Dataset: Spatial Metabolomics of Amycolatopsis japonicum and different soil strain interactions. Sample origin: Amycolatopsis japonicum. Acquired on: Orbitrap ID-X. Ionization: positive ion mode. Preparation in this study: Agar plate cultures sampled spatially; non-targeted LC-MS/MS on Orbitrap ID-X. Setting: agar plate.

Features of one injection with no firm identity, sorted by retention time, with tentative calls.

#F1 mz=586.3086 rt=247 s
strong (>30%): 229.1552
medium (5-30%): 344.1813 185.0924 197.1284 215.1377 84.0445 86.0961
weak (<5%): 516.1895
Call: Likely formula C26H43N5O10 ([M+H]+, ion C26H44N5O10+).

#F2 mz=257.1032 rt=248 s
strong (>30%): 186.1025 [C11H12N3+ (C2HNO2 lost)] 257.1034 [C13H13N4O2+ (precursor)]
medium (5-30%): 214.0977 [C12H12N3O+ (HNCO lost)] 159.0919 [C10H11N2+ (C3H2N2O2 lost)] 98.0963
weak (<5%): 142.8776 125.0220 67.8959 228.8982
Call: Likely Lumiflavin, Cc1cc2nc3c(O)nc(=O)nc-3n(C)c2cc1C (C13H12N4O2, [M+H]+). Class: Pteridines and derivatives.
Ranked candidates for C13H12N4O2 [M+H]+: Lumiflavin, Cc1cc2nc3c(O)nc(=O)nc-3n(C)c2cc1C, p=0.80 | something else, p=0.20

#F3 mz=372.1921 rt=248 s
strong (>30%): 132.0815 [C9H10N+] 128.0712 [C6H10NO2+] 201.1399
medium (5-30%): 84.0810 [C5H10N+] 70.0653 [C4H8N+] 213.1073 257.1306 275.1428 229.1355 105.0704 [C8H9+]
Call: Likely formula C20H25N3O4 ([M+H]+, ion C20H26N3O4+). Class: Carboxylic acids and derivatives. This scan alone may not settle the call.

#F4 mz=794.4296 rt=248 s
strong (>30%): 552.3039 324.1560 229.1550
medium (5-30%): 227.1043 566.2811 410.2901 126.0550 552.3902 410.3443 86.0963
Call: Low-mass fragments fit 126.0550 C6H8NO2+, 86.0963 C5H12N+.

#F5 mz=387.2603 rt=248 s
strong (>30%): 86.0963 [C5H12N+]
medium (5-30%): 245.1869 115.0866 [C5H11N2O+] 143.0813 [C6H11N2O2+]
weak (<5%): 226.1978 154.8711 157.1332 310.1971
Call: Ion formula probably C18H35N4O5+. This scan alone may not settle the call.
Ranked candidates for C18H34N4O5 [M+H]+: CCC(C)C(N)C(=O)NC(C)C(=O)NC(C)C(=O)NC(C(=O)O)C(C)CC, p=0.13 | CCC(C)C(NC(=O)C(NC(=O)C(C)NC(=O)C(C)N)C(C)CC)C(=O)O, p=0.05 | something else, p=0.82

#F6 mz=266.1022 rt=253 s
strong (>30%): 120.0806 [C8H10N+ phenylalanine immonium]
medium (5-30%): 202.0865 [C12H12NO2+ (CH2O2 + H2O lost)] 101.0231 [C4H5O3+ from *C(=O)CCC(=O)O] 166.0862 [C9H12NO2+ from *NC(Cc1ccccc1)C(=O)O] 103.0540 [C8H7+ (C5H9NO5 lost)] 73.0283 [C3H5O2+ (C10H11NO3 lost)]
weak (<5%): 213.1113 131.0488 174.2029 55.0174
Call: Likely N-succinyl-phenylalanine, O=C(O)CCC(=O)NC(Cc1ccccc1)C(=O)O (C13H15NO5, [M+H]+). Class: Carboxylic acids and derivatives.
Ranked candidates for C13H15NO5 [M+H]+: N-succinyl-phenylalanine, O=C(O)CCC(=O)NC(Cc1ccccc1)C(=O)O, p=0.72 | something else, p=0.28

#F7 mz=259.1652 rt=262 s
strong (>30%): 88.1124 [C5H14N+ (C7H9NO4 lost)] 98.0604 [C5H8NO+ (C7H15NO3 lost)] 130.0505 [C5H8NO3+ (C7H15NO lost)] 84.0447 [C4H6NO+ (C8H17NO3 lost)] 154.1235
medium (5-30%): 171.1504 153.1395 200.1293 71.0857 [C5H11+ (C7H12N2O4 lost)] 199.1455
Call: Ion formula probably C12H23N2O4+. Another ion of the same compound would help confirm this.

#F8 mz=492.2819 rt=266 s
strong (>30%): 72.0805 [C4H10N+] 143.1180 [C7H15N2O+] 120.0806 [C8H10N+] 70.0649 [C4H8N+] 223.1079 [C11H15N2O3+]
medium (5-30%): 270.1821 171.1131 [C8H15N2O2+] 219.1490 [C13H19N2O+] 159.1125 [C7H15N2O2+] 225.1599 [C12H21N2O2+]
Call: Ion formula probably C24H38N5O6+.

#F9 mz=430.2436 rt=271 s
strong (>30%): 216.1234 [C10H18NO4+]
medium (5-30%): 123.1165 [C9H15+] 159.0649 [C7H11O4+ from *CCOC(=O)CCC(=O)OC] 86.0961 [C5H12N+] 92.0748 119.9293 119.1387
weak (<5%): 93.8737
Call: Likely COC(=O)CCC(=O)OCCN1C(C)(C)CC(OC(=O)CCC(=O)OC)CC1(C)C (C21H35NO8, [M+H]+).
Ranked candidates for C21H35NO8 [M+H]+: COC(=O)CCC(=O)OCCN1C(C)(C)CC(OC(=O)CCC(=O)OC)CC1(C)C, p=0.74 | something else, p=0.26

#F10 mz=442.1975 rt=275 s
strong (>30%): 120.0806 [C8H10N+] 166.0862 [C9H12NO2+] 249.1235 [C13H17N2O3+ (C10H11NO3 lost)] 231.1131 [C13H15N2O2+]
medium (5-30%): 186.0917 [C12H12NO+] 229.1548 [C11H21N2O3+] 70.0649 [C4H8N+]
weak (<5%): 84.0441 [C4H6NO+] 204.1019 [C12H14NO2+] 230.1579
Call: Likely Glu-Phe-Phe, NC(CCC(=O)O)C(=O)NC(Cc1ccccc1)C(=O)NC(Cc1ccccc1)C(=O)O or a close isomer (C23H27N3O6, [M+H]+). Class: Polypeptides.
Ranked candidates for C23H27N3O6 [M+H]+: Glu-Phe-Phe, NC(CCC(=O)O)C(=O)NC(Cc1ccccc1)C(=O)NC(Cc1ccccc1)C(=O)O, p=0.74 | something else, p=0.26

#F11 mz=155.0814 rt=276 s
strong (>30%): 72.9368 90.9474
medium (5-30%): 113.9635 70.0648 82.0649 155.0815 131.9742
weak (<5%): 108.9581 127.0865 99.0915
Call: Ion formula probably C7H11N2O2+. Some main peaks are unassigned, so the spectrum may be mixed.

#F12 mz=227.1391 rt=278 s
strong (>30%): 86.0961 [C5H12N+ (C6H7NO3 lost)] 86.0597 [C4H8NO+ (C7H11NO2 lost)] 68.0492 [C4H6N+ (C7H13NO3 lost)]
medium (5-30%): 114.0548 [C5H8NO2+ (C6H11NO lost)] 55.0541 [C4H7+ (C7H12N2O3 lost)] 227.1384 [C11H19N2O3+ (precursor)] 79.0540 [C6H7+ (C5H12N2O3 lost)] 70.0649 [C4H8N+ (C7H11NO3 lost)] 125.0956 [C8H13O+ (C3H6N2O2 lost)] 69.0696 [C5H9+ (C6H10N2O3 lost)]
Call: [M+H]+ of C11H18N2O3; a weak lead is cyclo(L-Leu-L-4-Hyp), CC(C)CC1NC(=O)C2CC(O)CN2C1=O or something close to it. Class: Carboxylic acids and derivatives.
Ranked candidates for C11H18N2O3 [M+H]+: cyclo(L-Leu-L-4-Hyp), CC(C)CC1NC(=O)C2CC(O)CN2C1=O, p=0.41 | CC(C)CC1NC(=O)C2C(O)CCN2C1=O, p=0.26 | CCC(C)C1NC(=O)C2C(O)CCN2C1=O, p=0.05 | CCC(C)C1NC(=O)C2CCC(O)N2C1=O, p=0.04 | CC(C)CC1N=C(O)C2CCC(O)N2C1=O, p=0.03 | something else, p=0.21

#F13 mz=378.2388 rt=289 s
strong (>30%): 120.0806 [C8H10N+] 219.1494 [C13H19N2O+ (C7H13NO3 lost)] 72.0805 [C4H10N+]
weak (<5%): 86.0961 [C5H12N+] 231.1708 [C11H23N2O3+ (C9H9NO lost)] 247.1445 101.0067
Call: [M+H]+ of C20H31N3O4; a weak lead is Phe-Leu-Val, CC(C)CC(NC(=O)C(N)Cc1ccccc1)C(=O)NC(C(=O)O)C(C)C or something close to it. Class: Polypeptides.

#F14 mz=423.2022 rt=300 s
strong (>30%): 187.0865 [C11H11N2O+] 99.0550 [C4H7N2O+] 230.1291 [C13H16N3O+ (C10H11NO3 lost)] 132.0806 [C9H10N+]
medium (5-30%): 159.0916 [C10H11N2+] 258.1243 [C16H18O3+•] 130.0651 [C9H8N+] 185.1067 [C12H13N2+] 170.0594 [C11H8NO+] 169.0744
Call: [M+H]+ of C23H26N4O4; a weak lead is CC(N)C(=O)NC(Cc1c[nH]c2ccccc12)C(=O)NC(Cc1ccccc1)C(=O)O or something close to it. Class: Polypeptides.
Ranked candidates for C23H26N4O4 [M+H]+: CC(N)C(=O)NC(Cc1c[nH]c2ccccc12)C(=O)NC(Cc1ccccc1)C(=O)O, p=0.67 | something else, p=0.33

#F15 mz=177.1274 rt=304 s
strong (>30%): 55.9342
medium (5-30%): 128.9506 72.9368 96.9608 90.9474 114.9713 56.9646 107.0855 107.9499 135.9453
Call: Ion formula probably C12H17O+. Some main peaks are unassigned, so the spectrum may be mixed.

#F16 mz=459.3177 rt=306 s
strong (>30%): 187.1454 86.0967 [C5H12N+]
medium (5-30%): 215.1406 [C13H17N3+•] 245.1879 [C15H23N3+•]
weak (<5%): 101.0705 [C4H9N2O+] 232.9236
Call: Ion formula C22H43N4O6+; adduct and structure open.

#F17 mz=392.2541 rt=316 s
strong (>30%): 120.0805 [C8H10N+] 86.0961 [C5H12N+] 233.1651 [C14H21N2O+ (C7H13NO3 lost)]
medium (5-30%): 261.1588 [C15H21N2O2+ (C6H13NO2 lost)]
weak (<5%): 149.0228 [C8H5O3+] 245.1864 [C12H25N2O3+ (C9H9NO lost)] 338.7967 141.1126
Call: [M+H]+ of C21H33N3O4; a weak lead is Phe-Leu-Ile, CCC(C)C(NC(=O)C(CC(C)C)NC(=O)C(N)Cc1ccccc1)C(=O)O or something close to it. Class: Polypeptides.

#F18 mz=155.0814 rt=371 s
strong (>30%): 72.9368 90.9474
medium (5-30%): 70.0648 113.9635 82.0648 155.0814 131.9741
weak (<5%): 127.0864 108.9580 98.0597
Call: Ion formula probably C7H11N2O2+. Some main peaks are unassigned, so the spectrum may be mixed.

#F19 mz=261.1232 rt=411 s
strong (>30%): 120.0806 [C8H10N+ (C6H7NO3 lost)] 70.0648 [C4H8N+ (C10H9NO3 lost)] 86.0597 [C4H8NO+ (C10H9NO2 lost)]
medium (5-30%): 136.0755 [C8H10NO+ (C6H7NO2 lost)] 107.0489 [C7H7O+ (C7H10N2O2 lost)] 68.0492 [C4H6N+ (C10H11NO3 lost)] 81.0695 [C6H9+ (C8H8N2O3 lost)] 93.0696 [C7H9+ (C7H8N2O3 lost)] 107.0852 [C8H11+ (C6H6N2O3 lost)] 114.0546 [C5H8NO2+ (C9H9NO lost)]
Call: Likely formula C14H16N2O3 ([M+H]+, ion C14H17N2O3+). Class: Carboxylic acids and derivatives.
Ranked candidates for C14H16N2O3 [M+H]+: cyclo(Phe-4-Hyp), O=C1C(Cc2ccccc2)N=C(O)C2CC(O)CN12, p=0.30 | cyclo(tyrosyl-prolyl), O=C1NC(Cc2ccc(O)cc2)C(=O)N2CCCC12, p=0.27 | cyclo(-L-Phe-D-6-Hyp), O=C1C(Cc2ccccc2)N=C(O)C2(O)CCCN12, p=0.09 | O=C1NC(Cc2ccccc2)C(=O)N2CCC(O)C12, p=0.03 | something else, p=0.31

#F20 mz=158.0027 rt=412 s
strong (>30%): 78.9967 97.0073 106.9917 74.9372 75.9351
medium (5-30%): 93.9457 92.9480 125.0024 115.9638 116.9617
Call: No confident match or formula.

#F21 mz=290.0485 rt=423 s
strong (>30%): 244.0429 [C13H10NO2S+ (CH2O2 lost)] 216.0113 [C11H6NO2S+ (C3H6O2 lost)]
medium (5-30%): 290.0494 [C14H12NO4S+ (precursor)] 160.0392 [C9H6NO2+ (C5H6O2S lost)] 210.0554 [C13H8NO2+ (CH4O2S lost)] 227.0163 [C13H7O2S+ (CH5NO2 lost)] 132.0438 [C8H6NO+ (C6H6O3S lost)] 127.9118
Call: Likely formula C14H11NO4S ([M+H]+, ion C14H12NO4S+).

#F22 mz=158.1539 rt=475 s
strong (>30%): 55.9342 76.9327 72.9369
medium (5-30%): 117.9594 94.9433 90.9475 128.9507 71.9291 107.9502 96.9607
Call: Reads as inorganic or metal-containing ion.

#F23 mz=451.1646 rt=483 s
strong (>30%): 331.1303 165.0308 [C5H10O4P+] 175.0152 [C6H8O4P+] 83.0486 [C5H7O+] 395.1028 117.0095
medium (5-30%): 275.0680 377.0913 [C15H23O7P2+ (C4H10O lost)] 231.0780 [C10H16O4P+] 135.0202 [C4H8O3P+]
Call: Ion formula probably C19H33O8P2+.

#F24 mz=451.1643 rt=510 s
strong (>30%): 331.1300 175.0154 [C6H8O4P+] 165.0310 [C5H10O4P+]
medium (5-30%): 83.0489 [C5H7O+] 395.1017 [C15H25O8P2+ (C4H8 lost)] 117.0098 387.1929 451.1639 [C19H33O8P2+ (precursor)] 377.0908 [C15H23O7P2+ (C4H10O lost)] 275.0680
Call: Ion formula probably C19H33O8P2+.

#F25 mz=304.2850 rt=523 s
strong (>30%): 122.0817 [C4H12NO3+ (C13H26 lost)] 74.0602 [C3H8NO+] 58.0653 [C3H8N+]
medium (5-30%): 304.2873 [C17H38NO3+ (precursor)] 71.0856 [C5H11+] 118.0869 [C5H12NO2+ (C12H26O lost)] 86.0602 [C4H8NO+] 85.1015 [C6H13+] 60.0446 [C2H6NO+]
weak (<5%): 68.0496 [C4H6N+]
Call: Likely formula C17H37NO3 ([M+H]+, ion C17H38NO3+).
Ranked candidates for C17H37NO3 [M+H]+: N,N-bis(2-hydroxyethyl)tridecan-1-amine oxide, CCCCCCCCCCCCC[N+]([O-])(CCO)CCO, p=0.51 | CCCCCCCCCCCC(C)[N+]([O-])(CCO)CCO (in silico), p=0.03 | something else, p=0.46

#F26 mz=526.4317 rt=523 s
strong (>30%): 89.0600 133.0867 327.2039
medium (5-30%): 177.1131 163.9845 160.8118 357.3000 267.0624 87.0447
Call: Ion formula C27H60NO8+; adduct and structure open. This scan alone may not settle the call.

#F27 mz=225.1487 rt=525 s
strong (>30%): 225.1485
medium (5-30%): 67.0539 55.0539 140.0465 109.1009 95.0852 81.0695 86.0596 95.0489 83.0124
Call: Low-mass fragments fit 109.1009 C8H13+, 95.0852 C7H11+, 95.0489 C6H7O+, 83.0124 C4H3O2+, 81.0695 C6H9+, 67.0539 C5H7+, 55.0539 C4H7+.

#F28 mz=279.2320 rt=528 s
strong (>30%): 219.0572 81.0696 [C6H9+ (C12H22O2 lost)] 95.0853 [C7H11+ (C11H20O2 lost)] 67.0539 [C5H7+] 109.1009 [C8H13+ (C10H18O2 lost)] 69.0696 [C5H9+]
medium (5-30%): 121.1008 [C9H13+ (C9H18O2 lost)] 107.0854 [C8H11+ (C10H20O2 lost)] 79.0539 [C6H7+] 93.0696 [C7H9+ (C11H22O2 lost)]
Call: Ion formula C18H31O2+; adduct and structure open.

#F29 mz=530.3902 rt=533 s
strong (>30%): 89.0594 [C4H9O2+] 133.0857 [C6H13O3+]
medium (5-30%): 177.1122 [C8H17O4+] 73.0647 [C4H9O+] 187.1685 [C11H23O2+] 143.1433 [C9H19O+] 396.6691 221.1385 [C10H21O5+]
weak (<5%): 87.0432 [C4H7O2+] 231.1931
Call: [M+NH4]+ of C25H52O10; best candidate, uncertain: CCCCCCCOCCOCCOCCOCCOCCOCCOCCOCCOCCO. Class: Organooxygen compounds.
Ranked candidates for C25H52O10 [M+NH4]+: CCCCCCCOCCOCCOCCOCCOCCOCCOCCOCCOCCO, p=0.62 | something else, p=0.38

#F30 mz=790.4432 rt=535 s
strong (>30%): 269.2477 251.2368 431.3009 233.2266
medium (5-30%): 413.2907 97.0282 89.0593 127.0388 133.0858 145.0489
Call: Low-mass fragments fit 133.0858 C6H13O3+, 127.0388 C6H7O3+, 97.0282 C5H5O2+, 89.0593 C4H9O2+. Possible markers: 133.0858 (polyethylene glycol unit), 89.0593 (polyethylene glycol unit).

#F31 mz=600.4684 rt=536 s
strong (>30%): 89.0594 [C4H9O2+] 133.0858 [C6H13O3+]
medium (5-30%): 223.2056 [C15H27O+] 415.2529 [C18H39O10+ (C12H27N lost)] 241.2169 85.0282 [C4H5O2+] 177.1117 [C8H17O4+] 594.5823 127.0388 [C6H7O3+] 205.1951 [C15H25+]
Call: [M+NH4]+ of C30H62O10; a weak lead is Polidocanol, CCCCCCCCCCCCOCCOCCOCCOCCOCCOCCOCCOCCOCCO or something close to it. Class: Organooxygen compounds.
Ranked candidates for C30H62O10 [M+NH4]+: Polidocanol, CCCCCCCCCCCCOCCOCCOCCOCCOCCOCCOCCOCCOCCO, p=0.54 | something else, p=0.46

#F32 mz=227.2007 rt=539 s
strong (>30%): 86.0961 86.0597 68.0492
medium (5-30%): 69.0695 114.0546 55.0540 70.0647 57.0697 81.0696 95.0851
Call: Low-mass fragments fit 95.0851 C7H11+, 81.0696 C6H9+, 69.0695 C5H9+, 57.0697 C4H9+, 55.0540 C4H7+.

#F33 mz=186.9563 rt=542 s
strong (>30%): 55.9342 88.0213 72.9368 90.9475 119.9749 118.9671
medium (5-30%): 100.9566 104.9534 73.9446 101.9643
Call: Reads as inorganic or metal-containing ion.

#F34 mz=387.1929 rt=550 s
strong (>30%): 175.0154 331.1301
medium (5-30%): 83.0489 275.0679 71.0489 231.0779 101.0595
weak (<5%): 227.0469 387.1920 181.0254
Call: Candidate ion formulas, none certain: C19H32O6P+ (97% of fragment height); C24H28NaO3+ (97% of fragment height). If right, neutral C19H31O6P, [M+H]+. Assuming C19H32O6P+: fragment formulas: 331.1301 C15H24O6P+, 275.0679 C11H16O6P+, 231.0779 C10H16O4P+, 227.0469 C10H12O4P+, 175.0154 C6H8O4P+, 101.0595 C5H9O2+, 83.0489 C5H7O+, 71.0489 C4H7O+. Neutral losses: C4H8 to 331.1301.
